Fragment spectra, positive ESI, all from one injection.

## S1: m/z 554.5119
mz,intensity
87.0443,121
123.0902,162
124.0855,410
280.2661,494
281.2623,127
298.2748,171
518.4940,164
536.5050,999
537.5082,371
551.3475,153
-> Likely formula C34H67NO4 ([M+H]+, ion C34H68NO4+). Observed at 9.0 min.
Peak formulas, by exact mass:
536.5050 C34H66NO3+ (loss of H2O)
518.4940 C34H64NO2+ (loss of 2 H2O)
298.2748 C18H36NO2+
87.0443 C4H7O2+

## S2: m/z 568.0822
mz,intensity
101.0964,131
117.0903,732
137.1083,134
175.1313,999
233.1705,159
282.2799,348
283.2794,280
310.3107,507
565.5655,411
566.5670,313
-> Fragments with one fitting formula: 101.0964 C6H13O+. Observed at 9.0 min.

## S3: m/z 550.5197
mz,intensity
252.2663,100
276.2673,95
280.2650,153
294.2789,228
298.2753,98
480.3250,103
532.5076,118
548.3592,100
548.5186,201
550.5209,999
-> Best ion formula, uncertain: C35H68NO3+. Observed at 9.2 min.

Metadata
Species: Homo sapiens
Mass spectrometer: maXis
Study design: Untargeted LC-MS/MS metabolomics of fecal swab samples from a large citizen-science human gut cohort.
Clinical group: unhealthy (not otherwise specified)
Extract: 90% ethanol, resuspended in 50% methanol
Material: feces
Data set: AmericanGut3K dataset
MassIVE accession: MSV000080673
